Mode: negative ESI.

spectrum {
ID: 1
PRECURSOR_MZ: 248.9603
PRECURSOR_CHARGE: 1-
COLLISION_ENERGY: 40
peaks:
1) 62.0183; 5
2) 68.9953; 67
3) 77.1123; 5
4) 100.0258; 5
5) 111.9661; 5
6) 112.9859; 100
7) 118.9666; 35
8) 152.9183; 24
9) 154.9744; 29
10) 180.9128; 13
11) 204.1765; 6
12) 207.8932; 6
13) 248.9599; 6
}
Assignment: Reads as inorganic or metal-containing ion. Estimated probability 0.80. RT = 1.1 min

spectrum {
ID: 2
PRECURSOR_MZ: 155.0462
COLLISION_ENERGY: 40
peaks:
1) 57.9750; 40
2) 66.9939; 5
3) 72.9927; 13 C2HO3- loss of C4H6N2
4) 81.0453; 18 C4H5N2- loss of C2H2O3
5) 87.0083; 44 C3H3O3- loss of C3H4N2
6) 93.0456; 38 C5H5N2- loss of CH2O3
7) 96.9599; 100
8) 109.0408; 90 C5H5N2O- loss of CH2O2
9) 110.9844; 13
10) 126.9038; 11
11) 137.0358; 35 C6H5N2O2- loss of H2O
12) 155.0464; 66 C6H7N2O3- (precursor)
}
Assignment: Tentative composition C6H7N2O3-. Another ion of the same compound would help confirm this. Estimated probability 0.88. RT = 1.0 min

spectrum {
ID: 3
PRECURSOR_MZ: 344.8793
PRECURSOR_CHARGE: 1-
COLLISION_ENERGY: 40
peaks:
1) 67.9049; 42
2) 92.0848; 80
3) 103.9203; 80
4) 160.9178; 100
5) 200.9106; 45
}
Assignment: Reads as inorganic or metal-containing ion. Estimated probability 0.65. RT = 1.1 min

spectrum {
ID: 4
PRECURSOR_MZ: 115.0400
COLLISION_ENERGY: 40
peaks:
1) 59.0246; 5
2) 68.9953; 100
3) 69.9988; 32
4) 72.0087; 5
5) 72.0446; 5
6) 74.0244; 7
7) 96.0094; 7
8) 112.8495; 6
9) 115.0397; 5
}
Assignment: Likely formula C5H8O3 ([M-H]-, ion C5H7O3-). Much of the strong signal is not assigned to this ion. RT = 1.2 min

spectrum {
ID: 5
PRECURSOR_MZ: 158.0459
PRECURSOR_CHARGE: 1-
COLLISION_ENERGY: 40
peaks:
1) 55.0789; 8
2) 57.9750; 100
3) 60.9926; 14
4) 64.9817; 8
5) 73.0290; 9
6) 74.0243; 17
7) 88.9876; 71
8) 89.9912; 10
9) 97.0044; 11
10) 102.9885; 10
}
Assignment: Tentative composition C6H8NO4-. RT = 1.0 min

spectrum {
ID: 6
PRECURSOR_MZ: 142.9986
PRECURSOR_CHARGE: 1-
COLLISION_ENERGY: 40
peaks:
1) 53.0028; 20 C3HO- loss of C2H2O4
2) 59.0132; 26 C2H3O2- loss of C3O3
3) 71.0134; 97 C3H3O2- loss of C2O3
4) 73.0289; 33
5) 78.9585; 24
6) 83.0138; 90
7) 87.0084; 27 C3H3O3- loss of C2O2
8) 92.0860; 23
9) 96.9695; 74
10) 112.9883; 19 C4HO4- loss of CH2O
11) 113.0204; 24
12) 124.9881; 42
13) 142.9990; 100 C5H3O5- (precursor)
}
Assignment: Likely formula C5H4O5 ([M-H]-, ion C5H3O5-). Estimated probability 0.82. RT = 1.0 min.
Structure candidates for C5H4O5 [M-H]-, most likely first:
  2,4,5-trihydroxycyclopent-4-ene-1,3-dione, O=C1C(O)=C(O)C(=O)C1O 0.05
  2-hydroperoxy-5-hydroxypyran-4-one, O=c1cc(OO)occ1O 0.04
  O=c1c(O)coc(O)c1O (in silico) 0.04
  O=Cc1oc(O)c(O)c1O (in silico) 0.03
  something else 0.84

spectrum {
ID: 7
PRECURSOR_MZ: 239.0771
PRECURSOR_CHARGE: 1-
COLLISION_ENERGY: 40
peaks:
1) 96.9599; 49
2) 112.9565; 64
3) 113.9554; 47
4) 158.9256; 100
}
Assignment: Tentative composition C8H15O8-. Much of the strong signal is not assigned to this ion. RT = 1.1 min

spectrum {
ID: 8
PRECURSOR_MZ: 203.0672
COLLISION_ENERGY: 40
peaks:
1) 74.0243; 37 C2H4NO2-
2) 83.0135; 4 C4H3O2-
3) 87.0560; 100 C3H7N2O-
4) 88.9877; 16 C2HO4-
5) 89.0241; 48 C3H5O3-
6) 90.0272; 22
7) 90.9922; 4
8) 91.0283; 20
9) 94.9928; 6
10) 99.0561; 48 C4H7N2O-
11) 104.9774; 86
12) 110.9699; 4
13) 129.0046; 5
14) 130.9930; 6
15) 149.0041; 43
16) 173.0571; 23 C6H9N2O4- loss of CH2O
17) 173.0929; 6
18) 174.9832; 31
19) 187.9909; 43
}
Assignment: Tentative composition C7H11N2O5-. Class: Carboxylic acids and derivatives. Estimated probability 0.82. The spectrum may be mixed. RT = 1.2 min.
Structure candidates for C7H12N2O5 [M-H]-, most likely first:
  2-[(2-acetamidoacetyl)amino]-3-hydroxypropanoic acid, CC(=O)NCC(=O)NC(CO)C(=O)O 0.38
  2-[[(2S)-2-acetamido-3-hydroxypropanoyl]amino]acetic acid, CC(=O)NC(CO)C(=O)NCC(=O)O 0.04
  something else 0.58

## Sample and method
Source: Canis lupus familiaris
MS platform: Thermo Q Exactive Orbitrap
Material: serum
Sample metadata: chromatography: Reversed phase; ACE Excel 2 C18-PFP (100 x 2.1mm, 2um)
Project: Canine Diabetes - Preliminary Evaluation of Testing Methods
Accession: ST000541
